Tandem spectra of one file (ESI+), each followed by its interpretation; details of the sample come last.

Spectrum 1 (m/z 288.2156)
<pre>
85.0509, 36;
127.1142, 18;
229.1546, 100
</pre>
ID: Ion formula probably C15H30NO4+. A better scan would help confirm this. Some main peaks are unassigned, so the spectrum may be mixed. Retention time: 10.5 min.

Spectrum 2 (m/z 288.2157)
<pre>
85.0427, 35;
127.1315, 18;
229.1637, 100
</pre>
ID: Ion formula probably C15H30NO4+. A better scan would help confirm this. Some main peaks are unassigned, so the spectrum may be mixed. Retention time: 10.5 min.

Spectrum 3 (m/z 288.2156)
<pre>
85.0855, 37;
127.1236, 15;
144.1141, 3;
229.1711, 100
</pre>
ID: Ion formula probably C15H30NO4+. A better scan would help confirm this. Some main peaks are unassigned, so the spectrum may be mixed. Retention time: 10.5 min.

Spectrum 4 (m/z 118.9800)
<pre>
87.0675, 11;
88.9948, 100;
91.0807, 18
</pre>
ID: Reads as inorganic or metal-containing ion. A better scan would help confirm this. Retention time: 10.5 min.

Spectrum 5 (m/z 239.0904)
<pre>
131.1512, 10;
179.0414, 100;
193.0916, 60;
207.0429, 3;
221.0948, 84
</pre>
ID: Composition C12H15O5+; not identified further. A better scan would help confirm this. Some main peaks are unassigned, so the spectrum may be mixed. Retention time: 10.5 min.

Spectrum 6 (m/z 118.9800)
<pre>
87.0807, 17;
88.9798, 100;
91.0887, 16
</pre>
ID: Reads as inorganic or metal-containing ion. A better scan would help confirm this. Retention time: 10.5 min.

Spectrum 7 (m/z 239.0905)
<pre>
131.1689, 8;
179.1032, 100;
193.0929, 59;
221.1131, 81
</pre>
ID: Ion formula probably C12H15O5+. A better scan would help confirm this. Some main peaks are unassigned, so the spectrum may be mixed. Retention time: 10.5 min.

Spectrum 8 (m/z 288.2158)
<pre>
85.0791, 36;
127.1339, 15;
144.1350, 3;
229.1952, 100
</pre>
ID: Ion formula probably C15H30NO4+. A better scan would help confirm this. Some main peaks are unassigned, so the spectrum may be mixed. Retention time: 10.5 min.

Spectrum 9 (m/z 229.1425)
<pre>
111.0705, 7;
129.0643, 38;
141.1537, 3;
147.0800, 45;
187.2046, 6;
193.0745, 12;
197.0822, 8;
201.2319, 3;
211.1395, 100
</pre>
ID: Ion formula probably C12H21O4+. A better scan would help confirm this. Some main peaks are unassigned, so the spectrum may be mixed. Retention time: 10.5 min.

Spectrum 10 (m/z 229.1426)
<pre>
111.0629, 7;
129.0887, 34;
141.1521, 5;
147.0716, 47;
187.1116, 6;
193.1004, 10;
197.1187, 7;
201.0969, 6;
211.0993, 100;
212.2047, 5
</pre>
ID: Ion formula probably C12H21O4+. A better scan would help confirm this. Some main peaks are unassigned, so the spectrum may be mixed. Retention time: 10.5 min.

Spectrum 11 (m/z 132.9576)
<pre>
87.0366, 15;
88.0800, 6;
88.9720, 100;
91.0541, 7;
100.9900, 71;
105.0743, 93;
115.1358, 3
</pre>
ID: Reads as inorganic or metal-containing ion. A better scan would help confirm this. Retention time: 10.5 min.

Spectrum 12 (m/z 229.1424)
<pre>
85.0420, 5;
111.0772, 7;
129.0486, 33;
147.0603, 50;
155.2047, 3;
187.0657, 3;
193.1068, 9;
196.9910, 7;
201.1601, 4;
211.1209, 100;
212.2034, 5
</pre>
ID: Ion formula probably C12H21O4+. A better scan would help confirm this. Some main peaks are unassigned, so the spectrum may be mixed. Retention time: 10.5 min.

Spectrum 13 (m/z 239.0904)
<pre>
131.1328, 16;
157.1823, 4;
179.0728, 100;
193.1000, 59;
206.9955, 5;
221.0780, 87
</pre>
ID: Ion formula probably C12H15O5+. A better scan would help confirm this. Some main peaks are unassigned, so the spectrum may be mixed. Retention time: 10.5 min.

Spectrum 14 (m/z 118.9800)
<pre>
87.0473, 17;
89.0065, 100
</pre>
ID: Reads as inorganic or metal-containing ion. A better scan would help confirm this. Retention time: 10.5 min.

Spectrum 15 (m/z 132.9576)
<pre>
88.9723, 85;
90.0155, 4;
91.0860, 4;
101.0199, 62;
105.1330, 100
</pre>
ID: Reads as inorganic or metal-containing ion. A better scan would help confirm this. Retention time: 10.5 min.

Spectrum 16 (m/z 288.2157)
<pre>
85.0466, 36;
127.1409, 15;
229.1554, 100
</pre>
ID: Ion formula probably C15H30NO4+. A better scan would help confirm this. Some main peaks are unassigned, so the spectrum may be mixed. Retention time: 10.5 min.

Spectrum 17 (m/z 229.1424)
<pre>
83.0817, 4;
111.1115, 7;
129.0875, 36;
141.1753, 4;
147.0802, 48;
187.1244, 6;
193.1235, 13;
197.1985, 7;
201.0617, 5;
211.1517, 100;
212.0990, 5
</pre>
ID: Ion formula probably C12H21O4+. A better scan would help confirm this. Some main peaks are unassigned, so the spectrum may be mixed. Retention time: 10.5 min.

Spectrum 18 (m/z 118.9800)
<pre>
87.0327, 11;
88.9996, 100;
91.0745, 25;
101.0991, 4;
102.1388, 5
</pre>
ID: Reads as inorganic or metal-containing ion. A better scan would help confirm this. Retention time: 10.5 min.

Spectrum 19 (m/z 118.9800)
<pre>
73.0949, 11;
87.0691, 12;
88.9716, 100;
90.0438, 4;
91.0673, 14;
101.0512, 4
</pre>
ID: Reads as inorganic or metal-containing ion. A better scan would help confirm this. Retention time: 10.5 min.

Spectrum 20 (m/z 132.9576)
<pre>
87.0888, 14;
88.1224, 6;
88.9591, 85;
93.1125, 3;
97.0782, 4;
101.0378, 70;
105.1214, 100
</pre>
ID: Reads as inorganic or metal-containing ion. A better scan would help confirm this. Retention time: 10.5 min.

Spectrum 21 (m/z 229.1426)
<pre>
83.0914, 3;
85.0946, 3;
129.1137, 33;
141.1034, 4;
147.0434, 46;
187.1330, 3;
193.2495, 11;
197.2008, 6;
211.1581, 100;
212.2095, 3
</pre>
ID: Composition C12H21O4+; not identified further. A better scan would help confirm this. Some main peaks are unassigned, so the spectrum may be mixed. Retention time: 10.5 min.

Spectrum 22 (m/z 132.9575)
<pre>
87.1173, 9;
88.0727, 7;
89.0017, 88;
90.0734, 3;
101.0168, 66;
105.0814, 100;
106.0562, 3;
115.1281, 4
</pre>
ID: Reads as inorganic or metal-containing ion. A better scan would help confirm this. Retention time: 10.5 min.

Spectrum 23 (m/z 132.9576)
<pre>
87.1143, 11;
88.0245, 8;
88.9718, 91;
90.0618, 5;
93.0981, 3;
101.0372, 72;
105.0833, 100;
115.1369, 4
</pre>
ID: Reads as inorganic or metal-containing ion. A better scan would help confirm this. Retention time: 10.5 min.

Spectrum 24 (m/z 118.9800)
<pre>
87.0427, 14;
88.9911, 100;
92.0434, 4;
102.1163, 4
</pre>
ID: Reads as inorganic or metal-containing ion. A better scan would help confirm this. Retention time: 10.4 min.

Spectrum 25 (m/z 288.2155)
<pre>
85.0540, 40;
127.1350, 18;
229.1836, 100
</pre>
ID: Ion formula probably C15H30NO4+. A better scan would help confirm this. Some main peaks are unassigned, so the spectrum may be mixed. Retention time: 10.5 min.

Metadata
Species: Homo sapiens
Acquired on: LTQ Orbitrap Velos (Thermo Scientific)
Study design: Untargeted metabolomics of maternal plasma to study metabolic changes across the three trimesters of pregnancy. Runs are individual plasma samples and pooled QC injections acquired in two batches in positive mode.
Sample metadata: material: maternal plasma
Study: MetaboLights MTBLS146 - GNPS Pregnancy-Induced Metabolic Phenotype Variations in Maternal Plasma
Tags: Homo sapiens
Repository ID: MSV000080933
